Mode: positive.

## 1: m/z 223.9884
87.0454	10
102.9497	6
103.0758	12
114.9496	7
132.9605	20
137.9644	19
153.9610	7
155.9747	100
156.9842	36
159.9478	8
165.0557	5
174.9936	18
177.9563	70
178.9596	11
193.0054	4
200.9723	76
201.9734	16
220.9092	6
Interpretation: Likely inorganic or metal-containing ion. Confidence 0.80. Retention time: 0.2 min.

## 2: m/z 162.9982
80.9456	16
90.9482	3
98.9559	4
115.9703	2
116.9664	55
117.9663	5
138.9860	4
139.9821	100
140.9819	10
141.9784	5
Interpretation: Likely inorganic or metal-containing ion. Confidence 0.80. Retention time: 0.2 min.

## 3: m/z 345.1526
88.0901	2
111.0451	3	C6H7O2+
155.0723	20
173.0830	12	C8H13O4+
294.8708	4
322.8660	6
345.1520	100	C16H25O8+ (precursor)
Interpretation: Tentative composition C16H25O8+. This ion alone may not settle the call. Confidence 0.53. Retention time: 0.3 min.

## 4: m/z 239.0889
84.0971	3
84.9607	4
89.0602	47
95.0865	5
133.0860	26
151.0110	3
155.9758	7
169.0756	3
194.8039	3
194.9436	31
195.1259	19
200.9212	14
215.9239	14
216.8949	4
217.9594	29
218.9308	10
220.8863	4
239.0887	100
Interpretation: Tentative composition C10H16NaO5+. This ion alone may not settle the call. Retention time: 0.3 min.

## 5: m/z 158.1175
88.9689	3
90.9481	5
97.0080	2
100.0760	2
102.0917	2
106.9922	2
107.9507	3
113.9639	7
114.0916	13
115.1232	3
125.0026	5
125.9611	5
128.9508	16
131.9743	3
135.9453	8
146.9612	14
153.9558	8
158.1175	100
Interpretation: Ion formula C8H16NO2+; adduct and structure open. A better scan would help confirm this. Retention time: 0.3 min.

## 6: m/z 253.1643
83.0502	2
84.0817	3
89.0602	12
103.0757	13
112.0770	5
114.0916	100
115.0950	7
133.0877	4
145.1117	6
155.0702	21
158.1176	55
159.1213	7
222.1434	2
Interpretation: Tentative composition C11H25O6+. Some main peaks are unassigned, so the spectrum may be mixed. Retention time: 0.3 min.

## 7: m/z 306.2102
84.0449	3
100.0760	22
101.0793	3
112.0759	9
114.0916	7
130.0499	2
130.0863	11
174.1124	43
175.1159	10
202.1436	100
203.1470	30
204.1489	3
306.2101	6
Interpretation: Candidate ion formulas, none certain: C15H32NO3S+, score 0.49; C18H28NO3+, score 0.13. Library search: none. Retention time: 0.3 min.

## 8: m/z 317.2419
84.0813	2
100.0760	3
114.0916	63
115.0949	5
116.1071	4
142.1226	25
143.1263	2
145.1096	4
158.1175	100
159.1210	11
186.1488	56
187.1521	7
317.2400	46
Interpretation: Candidate ion formulas, none certain: C16H33N2O4+, score 0.21. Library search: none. Retention time: 0.3 min.

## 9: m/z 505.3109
111.0443	3
114.0916	44	C6H12NO+
115.0949	3
155.0702	26
156.0735	3
158.1175	100	C8H16NO2+
159.1210	10
171.1492	2
173.0807	8	C8H13O4+
176.1280	2
217.1068	2
261.1331	16	C12H21O6+
262.1364	2
289.2117	6	C14H29N2O4+
505.3117	33	C24H45N2O9+ (precursor)
Interpretation: Tentative composition C24H45N2O9+. Confidence 0.50. Retention time: 0.3 min.

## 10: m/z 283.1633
89.0613	1
109.0512	1
110.0594	2
114.0916	32	C6H12NO+
124.0370	5	C4H7NNaO2+
137.0829	1
145.1099	4
152.0585	6
152.0698	2
154.0866	2	C8H12NO2+
158.1175	15	C8H16NO2+
167.1227	3
180.0993	14	C8H15NNaO2+
181.1053	2
210.0639	1
219.0762	3
245.1857	3
283.1627	100	C12H24N2NaO4+ (precursor)
Interpretation: Tentative composition C12H24N2NaO4+. This ion alone may not settle the call. Confidence 0.82. Retention time: 0.4 min.

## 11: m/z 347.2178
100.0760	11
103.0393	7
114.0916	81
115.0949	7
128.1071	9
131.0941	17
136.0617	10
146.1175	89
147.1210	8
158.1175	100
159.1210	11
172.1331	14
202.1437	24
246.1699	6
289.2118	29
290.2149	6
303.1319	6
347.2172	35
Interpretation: Small ions: 103.0393 C4H7O3+. Candidate ion formulas, none certain: C16H31N2O6+, score 0.27. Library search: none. Retention time: 0.4 min.

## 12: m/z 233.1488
98.0604	2
100.0760	5	C5H10NO+
102.0917	7	C5H12NO+
113.0838	25
114.0918	22	C6H12NO+
130.0863	100	C6H12NO2+
131.0898	8
132.1019	3
146.0810	3
158.1175	4	C8H16NO2+
233.1495	28	C10H21N2O4+ (precursor)
Interpretation: Likely formula C10H20N2O4 ([M+H]+, ion C10H21N2O4+). Confidence 0.88. Retention time: 0.4 min.
Candidates for C10H20N2O4 [M+H]+, with the chance of each: [O-][N+]1(CC[N+]2([O-])CCOCC2)CCOCC1 (in silico) 12% | something else 88%

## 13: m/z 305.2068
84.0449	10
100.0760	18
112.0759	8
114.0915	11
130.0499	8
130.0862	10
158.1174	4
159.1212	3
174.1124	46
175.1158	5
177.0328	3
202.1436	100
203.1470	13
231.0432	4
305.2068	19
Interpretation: Candidate ion formulas, none certain: C14H29N2O5+, score 0.86. The first would be C14H28N2O5 as [M+H]+. Under C14H29N2O5+: assigned ions: 202.1436 C10H20NO3+, 174.1124 C8H16NO3+, 158.1174 C8H16NO2+, 130.0862 C6H12NO2+, 130.0499 C5H8NO3+, 114.0915 C6H12NO+, 112.0759 C6H10NO+, 100.0760 C5H10NO+, 84.0449 C4H6NO+. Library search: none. Retention time: 0.4 min.

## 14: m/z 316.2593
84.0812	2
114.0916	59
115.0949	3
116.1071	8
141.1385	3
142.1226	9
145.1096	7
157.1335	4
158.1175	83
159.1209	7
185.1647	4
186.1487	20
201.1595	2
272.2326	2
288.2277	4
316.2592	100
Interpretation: Candidate ion formulas, none certain: C16H34N3O3+, score 0.48. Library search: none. Retention time: 0.4 min.

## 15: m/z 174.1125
84.0449	3	C4H6NO+
84.0813	3	C5H10N+
84.9602	6
100.0760	19	C5H10NO+
100.9914	4
102.0917	7	C5H12NO+
103.0393	9	C4H7O3+
113.9639	3
114.0916	55	C6H12NO+
115.0946	3
119.0017	5
128.9508	3
130.0863	4	C6H12NO2+
144.1018	4	C7H14NO2+
152.0993	4
158.1174	7
165.0069	5
174.1124	100	C8H16NO3+ (precursor)
Interpretation: Likely formula C8H15NO3 ([M+H]+, ion C8H16NO3+). Confidence 0.84. Retention time: 0.4 min.

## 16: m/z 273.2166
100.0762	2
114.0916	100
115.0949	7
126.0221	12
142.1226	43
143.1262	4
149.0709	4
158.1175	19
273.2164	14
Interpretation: Candidate ion formulas, none certain: C14H29N2O3+, score 0.58. The first would be C14H28N2O3 as [M+H]+. Under C14H29N2O3+: fragments: 158.1175 C8H16NO2+, 142.1226 C8H16NO+, 114.0916 C6H12NO+. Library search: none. Retention time: 0.4 min.

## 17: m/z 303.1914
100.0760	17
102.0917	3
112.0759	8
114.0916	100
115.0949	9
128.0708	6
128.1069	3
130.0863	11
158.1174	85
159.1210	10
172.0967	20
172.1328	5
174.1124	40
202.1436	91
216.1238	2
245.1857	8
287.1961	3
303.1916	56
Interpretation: Candidate ion formulas, none certain: C14H27N2O5+, score 0.44. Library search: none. Retention time: 0.4 min.

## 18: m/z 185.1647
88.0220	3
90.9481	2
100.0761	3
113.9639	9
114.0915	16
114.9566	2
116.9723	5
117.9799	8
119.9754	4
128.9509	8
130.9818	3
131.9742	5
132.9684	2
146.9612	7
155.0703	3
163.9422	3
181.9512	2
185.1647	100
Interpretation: Tentative composition C10H21N2O+. Retention time: 0.4 min.

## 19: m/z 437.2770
114.0916	22	C6H12NO+
115.0961	2
136.0634	2
149.0709	6	C8H9N2O+
158.1175	56	C8H16NO2+
159.1215	5
193.0729	3
193.0971	100	C10H13N2O2+
194.1005	13
245.1858	9	C12H25N2O3+
437.2760	20	C22H37N4O5+ (precursor)
Interpretation: Tentative composition C22H37N4O5+. Confidence 0.61. Retention time: 0.4 min.

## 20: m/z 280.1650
89.0611	4
107.0706	4
114.0916	100	C6H12NO+
115.0950	7
136.0617	10
148.0620	2
164.0569	2
175.0504	2
177.0646	2
178.0724	3
193.0970	8	C10H13N2O2+
219.0763	15
237.0868	6
268.8909	4
Interpretation: Likely formula C14H21N3O3 ([M+H]+, ion C14H22N3O3+). Confidence 0.88. Retention time: 0.5 min.

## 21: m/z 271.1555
106.0656	7	C7H8N+
108.0685	5
113.1076	4
114.0916	80	C6H12NO+
114.1152	7
114.1277	2
115.0948	2
116.1073	2
123.0918	100	C7H11N2+
124.0953	8
142.1227	6
149.0709	8	C8H9N2O+
156.1747	48
157.1782	10
158.1175	9
167.1232	2
271.1554	10	C15H19N4O+ (precursor)
Interpretation: Tentative composition C15H19N4O+. Confidence 0.70. Retention time: 0.5 min.
Candidates for C15H18N4O [M+H]+, with the chance of each: 1,3-bis(5-amino-2-methylphenyl)urea, Cc1ccc(N)cc1NC(=O)Nc1cc(N)ccc1C 45% | 1,3-bis(3-amino-4-methylphenyl)urea, Cc1ccc(NC(=O)Nc2ccc(C)c(N)c2)cc1N 5% | 1,3-bis(3-amino-2-methylphenyl)urea, Cc1c(N)cccc1NC(=O)Nc1cccc(N)c1C 3% | something else 47%

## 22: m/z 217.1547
111.0443	4
114.0916	100	C6H12NO+
115.0949	6
149.0710	2
155.0702	7
158.1175	5	C8H16NO2+
173.0808	6
193.0971	18
217.1545	24	C10H21N2O3+ (precursor)
Interpretation: Likely formula C10H20N2O3 ([M+H]+, ion C10H21N2O3+). Likely class: Carboxylic acids and derivatives. Confidence 0.85. Retention time: 0.5 min.

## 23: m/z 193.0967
89.0603	7
100.0761	13	C5H10NO+
106.0655	10	C7H8N+
114.0917	9
121.0762	9	C7H9N2+
123.0918	7	C7H11N2+
135.0457	34	C8H7O2+
135.0569	27	C7H7N2O+
147.0936	8	C9H11N2+
149.0710	74	C8H9N2O+
161.0348	11
170.9733	12
175.0866	52	C10H11N2O+
177.0659	18	C9H9N2O2+
177.1022	23
178.0611	100
188.9249	9
193.1001	74	C10H13N2O2+ (precursor)
Interpretation: Likely formula C10H12N2O2 ([M+H]+, ion C10H13N2O2+). Confidence 0.86. Retention time: 0.5 min.

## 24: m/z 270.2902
100.1125	3
114.0916	3
114.1280	4
123.0918	24
156.1747	100	C10H22N+
157.1781	13
Interpretation: Tentative composition C16H36N3+. Confidence 0.61. Retention time: 0.5 min.

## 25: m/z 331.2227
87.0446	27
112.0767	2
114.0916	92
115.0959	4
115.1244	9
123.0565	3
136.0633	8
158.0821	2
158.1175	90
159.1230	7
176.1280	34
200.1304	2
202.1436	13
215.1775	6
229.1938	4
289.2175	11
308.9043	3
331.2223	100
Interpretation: Small ions: 115.1244 C6H15N2+, 87.0446 C4H7O2+. Candidate ion formulas, none certain: C16H31N2O5+, score 0.38. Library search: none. Retention time: 0.6 min.

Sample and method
Sample origin: Homo sapiens
Instrument: Q Exactive
Study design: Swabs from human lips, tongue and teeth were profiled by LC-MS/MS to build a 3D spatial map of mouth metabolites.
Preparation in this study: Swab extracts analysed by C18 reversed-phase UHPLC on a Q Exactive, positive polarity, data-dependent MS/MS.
Material: mouth swab
Method: C18 RP-UHPLC, Q Exactive, positive mode
Dataset: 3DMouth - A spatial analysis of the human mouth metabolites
